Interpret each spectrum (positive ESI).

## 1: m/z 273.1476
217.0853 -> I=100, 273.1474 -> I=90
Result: Neutral losses: C4H8 to 217.0853. Tentative composition C17H21O3+. Estimated probability 0.77. Retention 658 s.

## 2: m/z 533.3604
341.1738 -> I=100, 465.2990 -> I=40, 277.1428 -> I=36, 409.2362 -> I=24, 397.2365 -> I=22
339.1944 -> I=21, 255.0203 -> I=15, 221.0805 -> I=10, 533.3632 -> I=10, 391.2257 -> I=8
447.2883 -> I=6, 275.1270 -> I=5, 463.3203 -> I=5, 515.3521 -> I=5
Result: Neutral losses: C5H8 to 465.2990. Tentative composition C35H49O4+. Estimated probability 0.87. Retention 659 s.

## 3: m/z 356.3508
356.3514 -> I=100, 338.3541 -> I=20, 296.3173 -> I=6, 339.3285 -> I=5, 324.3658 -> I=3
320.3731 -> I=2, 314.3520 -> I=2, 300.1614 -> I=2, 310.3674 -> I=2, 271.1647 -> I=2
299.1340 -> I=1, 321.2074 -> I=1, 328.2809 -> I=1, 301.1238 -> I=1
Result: Tentative composition C22H46NO2+. Retention 660 s.

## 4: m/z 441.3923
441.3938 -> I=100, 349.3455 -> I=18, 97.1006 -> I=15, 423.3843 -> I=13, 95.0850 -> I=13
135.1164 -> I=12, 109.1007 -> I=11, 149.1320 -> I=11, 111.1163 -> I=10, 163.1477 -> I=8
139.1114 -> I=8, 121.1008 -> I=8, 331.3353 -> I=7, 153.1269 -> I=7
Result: Tentatively the lipid MG 24:1 (C27H52O4, [M+H]+). Estimated probability 0.67. Retention 662 s.

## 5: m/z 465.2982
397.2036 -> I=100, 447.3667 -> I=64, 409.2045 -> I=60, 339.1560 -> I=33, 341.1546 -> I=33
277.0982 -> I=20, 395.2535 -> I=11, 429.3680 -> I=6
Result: Tentative composition C30H41O4+. A better scan would help confirm this. Much of the strong signal is not assigned to this ion. Retention 664 s.

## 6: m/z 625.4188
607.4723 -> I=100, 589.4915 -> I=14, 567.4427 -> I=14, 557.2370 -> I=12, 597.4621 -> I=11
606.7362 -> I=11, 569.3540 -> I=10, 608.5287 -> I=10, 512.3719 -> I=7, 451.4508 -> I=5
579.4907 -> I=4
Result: Tentative composition C37H57N2O6+. A better scan would help confirm this. Much of the strong signal is not assigned to this ion. Retention 665 s.

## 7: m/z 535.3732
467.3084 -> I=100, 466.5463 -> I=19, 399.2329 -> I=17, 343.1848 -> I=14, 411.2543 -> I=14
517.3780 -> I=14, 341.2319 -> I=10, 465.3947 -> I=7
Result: Tentative composition C35H51O4+. A better scan would help confirm this. Much of the strong signal is not assigned to this ion. Retention 666 s.

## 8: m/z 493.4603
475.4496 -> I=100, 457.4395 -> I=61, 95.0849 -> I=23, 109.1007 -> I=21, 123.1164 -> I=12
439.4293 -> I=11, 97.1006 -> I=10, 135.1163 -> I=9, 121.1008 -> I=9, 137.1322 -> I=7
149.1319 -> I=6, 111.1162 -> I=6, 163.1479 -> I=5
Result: Neutral losses: H2O to 475.4496, 2 H2O to 457.4395, 3 H2O to 439.4293. Tentative composition C32H61O3+. Class: Fatty Acyls. Estimated probability 0.89. Retention 666 s.

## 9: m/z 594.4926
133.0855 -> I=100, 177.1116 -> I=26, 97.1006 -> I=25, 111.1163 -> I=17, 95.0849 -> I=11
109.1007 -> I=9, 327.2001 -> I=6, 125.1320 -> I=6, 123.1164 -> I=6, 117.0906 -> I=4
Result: [M+NH4]+ of C32H64O8; a weak lead is CCCCCCCCC=CCCCCCCCCOCCOCCOCCOCCOCCOCCOCCO or something close to it. Estimated probability 0.58. Retention 667 s.
Structure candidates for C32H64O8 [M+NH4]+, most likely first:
CCCCCCCCC=CCCCCCCCCOCCOCCOCCOCCOCCOCCOCCO 0.58
other 0.42

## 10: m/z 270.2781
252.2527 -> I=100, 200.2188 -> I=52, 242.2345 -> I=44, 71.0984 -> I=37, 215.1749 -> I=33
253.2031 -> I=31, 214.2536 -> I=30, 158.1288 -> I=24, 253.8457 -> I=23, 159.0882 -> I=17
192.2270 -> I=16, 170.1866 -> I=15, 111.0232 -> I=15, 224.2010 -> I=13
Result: Tentative composition C17H36NO+. Much of the strong signal is not assigned to this ion. Retention 670 s.

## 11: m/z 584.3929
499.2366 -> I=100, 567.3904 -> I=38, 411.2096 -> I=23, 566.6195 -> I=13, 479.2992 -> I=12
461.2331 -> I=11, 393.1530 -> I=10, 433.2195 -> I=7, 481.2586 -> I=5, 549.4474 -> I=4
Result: Tentative composition C35H54NO6+. Another ion of the same compound would help confirm this. Much of the strong signal is not assigned to this ion. Retention 671 s.

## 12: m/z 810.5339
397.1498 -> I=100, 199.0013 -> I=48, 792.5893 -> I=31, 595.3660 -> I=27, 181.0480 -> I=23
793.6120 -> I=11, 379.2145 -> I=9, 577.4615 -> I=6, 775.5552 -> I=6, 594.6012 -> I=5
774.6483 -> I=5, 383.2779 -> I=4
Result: Composition C44H76NO12+; not identified further. A better scan would help confirm this. Estimated probability 0.98. Retention 671 s.

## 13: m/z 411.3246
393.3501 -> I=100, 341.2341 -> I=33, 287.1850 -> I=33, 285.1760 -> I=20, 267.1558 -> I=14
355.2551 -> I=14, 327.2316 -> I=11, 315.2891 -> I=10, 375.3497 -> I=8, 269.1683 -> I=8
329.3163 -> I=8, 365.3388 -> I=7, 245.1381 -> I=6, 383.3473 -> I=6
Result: Tentative composition C28H43O2+. A better scan would help confirm this. Much of the strong signal is not assigned to this ion. Retention 672 s.

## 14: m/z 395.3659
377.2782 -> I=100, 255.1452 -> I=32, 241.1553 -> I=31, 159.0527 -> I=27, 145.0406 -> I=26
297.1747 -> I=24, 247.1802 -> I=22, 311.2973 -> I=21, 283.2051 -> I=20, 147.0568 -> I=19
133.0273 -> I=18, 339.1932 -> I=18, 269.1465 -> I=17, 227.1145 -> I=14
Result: Tentative composition C29H47+. A better scan would help confirm this. Much of the strong signal is not assigned to this ion. Retention 673 s.

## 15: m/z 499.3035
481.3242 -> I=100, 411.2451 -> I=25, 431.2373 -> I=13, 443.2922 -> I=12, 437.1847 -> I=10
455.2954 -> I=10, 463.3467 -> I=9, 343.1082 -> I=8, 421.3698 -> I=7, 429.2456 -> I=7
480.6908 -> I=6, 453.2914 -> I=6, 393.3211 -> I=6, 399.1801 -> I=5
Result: Composition C30H43O6+; not identified further. A better scan would help confirm this. Much of the strong signal is not assigned to this ion. Retention 674 s.

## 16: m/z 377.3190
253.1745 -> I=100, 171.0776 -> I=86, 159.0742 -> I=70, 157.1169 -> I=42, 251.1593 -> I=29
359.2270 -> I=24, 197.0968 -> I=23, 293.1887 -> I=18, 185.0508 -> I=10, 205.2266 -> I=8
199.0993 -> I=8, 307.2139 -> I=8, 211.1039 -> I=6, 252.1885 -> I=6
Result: Tentative composition C28H41+. A better scan would help confirm this. Much of the strong signal is not assigned to this ion. Retention 675 s.

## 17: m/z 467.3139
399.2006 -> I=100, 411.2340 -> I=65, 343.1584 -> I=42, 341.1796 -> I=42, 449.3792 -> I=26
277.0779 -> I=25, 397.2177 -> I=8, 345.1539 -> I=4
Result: Tentative composition C30H43O4+. A better scan would help confirm this. Much of the strong signal is not assigned to this ion. Retention 676 s.

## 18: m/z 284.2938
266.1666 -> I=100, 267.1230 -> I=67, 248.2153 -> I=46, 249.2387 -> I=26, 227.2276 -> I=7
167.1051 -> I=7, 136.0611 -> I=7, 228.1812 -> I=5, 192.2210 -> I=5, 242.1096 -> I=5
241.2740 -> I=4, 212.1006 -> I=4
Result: Tentative composition C18H38NO+. Much of the strong signal is not assigned to this ion. Retention 677 s.

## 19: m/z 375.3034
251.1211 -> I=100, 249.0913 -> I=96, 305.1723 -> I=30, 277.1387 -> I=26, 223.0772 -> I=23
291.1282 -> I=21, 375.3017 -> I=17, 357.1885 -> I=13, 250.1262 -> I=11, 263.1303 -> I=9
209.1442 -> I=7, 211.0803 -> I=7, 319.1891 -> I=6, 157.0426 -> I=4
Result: Composition C28H39+; not identified further. A better scan would help confirm this. Much of the strong signal is not assigned to this ion. Retention 677 s.

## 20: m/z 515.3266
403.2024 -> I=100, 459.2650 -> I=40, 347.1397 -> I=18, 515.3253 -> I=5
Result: Neutral losses: C4H8 to 459.2650. Ion C31H48O4P+, likely [M+H]+ of C31H47O4P; structure open. Estimated probability 0.85. Retention 679 s.

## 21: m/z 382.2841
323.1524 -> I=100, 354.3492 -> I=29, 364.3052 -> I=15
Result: Tentative composition C24H36N3O+. A better scan would help confirm this. Much of the strong signal is not assigned to this ion. Retention 685 s.

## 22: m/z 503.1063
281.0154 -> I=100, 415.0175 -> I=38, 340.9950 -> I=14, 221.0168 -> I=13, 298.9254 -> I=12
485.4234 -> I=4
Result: Likely siloxane background ion. A better scan would help confirm this. Estimated probability 0.93. Retention 687 s.

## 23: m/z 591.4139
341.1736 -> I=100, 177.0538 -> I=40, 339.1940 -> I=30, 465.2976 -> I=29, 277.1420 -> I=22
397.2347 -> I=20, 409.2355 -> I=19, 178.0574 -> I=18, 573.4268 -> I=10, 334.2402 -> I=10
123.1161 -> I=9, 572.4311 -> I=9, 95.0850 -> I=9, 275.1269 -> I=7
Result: Low-mass fragments fit 123.1161 C9H15+, 95.0850 C7H11+. Formula candidates: C37H55N2O4+ (score 0.30, explains 80%). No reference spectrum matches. Retention 687 s.

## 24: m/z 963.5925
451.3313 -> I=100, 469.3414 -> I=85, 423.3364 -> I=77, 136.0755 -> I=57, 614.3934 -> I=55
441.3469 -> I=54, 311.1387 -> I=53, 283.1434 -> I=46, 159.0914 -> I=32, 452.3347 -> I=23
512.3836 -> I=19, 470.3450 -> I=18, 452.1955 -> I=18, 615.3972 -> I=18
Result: Low-mass fragments fit 159.0914 C10H11N2+, 136.0755 C8H10NO+. Possible markers: 159.0914 (tryptophan immonium), 136.0755 (tyrosine immonium). No formula scored well. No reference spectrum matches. Retention 691 s.

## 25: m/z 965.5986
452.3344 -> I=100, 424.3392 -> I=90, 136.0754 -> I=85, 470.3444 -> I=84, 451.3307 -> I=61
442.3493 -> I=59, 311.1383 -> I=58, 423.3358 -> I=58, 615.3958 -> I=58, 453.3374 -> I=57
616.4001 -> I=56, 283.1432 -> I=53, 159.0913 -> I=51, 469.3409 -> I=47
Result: Low-mass fragments fit 159.0913 C10H11N2+, 136.0754 C8H10NO+. Possible markers: 159.0913 (tryptophan immonium), 136.0754 (tyrosine immonium). No formula scored well. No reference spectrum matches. Retention 694 s.

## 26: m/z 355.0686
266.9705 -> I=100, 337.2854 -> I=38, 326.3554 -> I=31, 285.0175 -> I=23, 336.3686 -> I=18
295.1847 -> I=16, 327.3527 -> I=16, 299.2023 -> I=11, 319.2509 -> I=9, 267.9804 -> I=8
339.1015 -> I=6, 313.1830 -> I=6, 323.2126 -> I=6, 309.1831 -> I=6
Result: Likely inorganic or metal-containing ion. A better scan would help confirm this. Estimated probability 0.78. Retention 695 s.

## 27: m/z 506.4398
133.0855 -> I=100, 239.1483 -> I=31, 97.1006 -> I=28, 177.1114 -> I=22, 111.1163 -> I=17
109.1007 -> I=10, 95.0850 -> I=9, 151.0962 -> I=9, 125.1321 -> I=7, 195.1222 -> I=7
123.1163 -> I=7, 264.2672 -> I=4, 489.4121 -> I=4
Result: [M+NH4]+ of C28H56O6; a weak lead is CCCCCCCCC=CCCCCCCCCOCCOCCOCCOCCOCCO or something close to it. Class: Organooxygen compounds. Estimated probability 0.66. Retention 699 s.
Structure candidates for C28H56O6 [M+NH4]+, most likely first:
CCCCCCCCC=CCCCCCCCCOCCOCCOCCOCCOCCO 0.66
other 0.34

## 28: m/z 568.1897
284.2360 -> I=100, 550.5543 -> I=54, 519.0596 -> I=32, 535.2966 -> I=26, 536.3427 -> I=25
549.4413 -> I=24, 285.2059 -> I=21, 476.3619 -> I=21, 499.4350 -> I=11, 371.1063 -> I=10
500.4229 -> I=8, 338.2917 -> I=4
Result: Likely siloxane background ion. A better scan would help confirm this. Estimated probability 0.93. Retention 700 s.

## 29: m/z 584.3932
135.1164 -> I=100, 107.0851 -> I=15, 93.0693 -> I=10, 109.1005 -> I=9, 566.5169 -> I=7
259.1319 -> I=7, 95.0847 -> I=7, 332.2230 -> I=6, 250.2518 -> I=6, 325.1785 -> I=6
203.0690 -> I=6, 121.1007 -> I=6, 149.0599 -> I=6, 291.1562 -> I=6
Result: Low-mass fragments fit 135.1164 C10H15+, 109.1005 C8H13+, 107.0851 C8H11+, 95.0847 C7H11+, 93.0693 C7H9+. No formula scored well. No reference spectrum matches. Retention 700 s.

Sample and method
Source given for the study: soil microbial community
Instrument: LTQ Orbitrap Velos Pro
Run details: treatment: rewetting with water to 19% gravimetric water; method: LC-MS/MS positive mode, reversed-phase lipidomics; material: arid grassland soil; time: 90 min after wet-up
Title: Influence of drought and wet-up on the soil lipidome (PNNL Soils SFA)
Tags: soil lipidomics, drought, wet-up
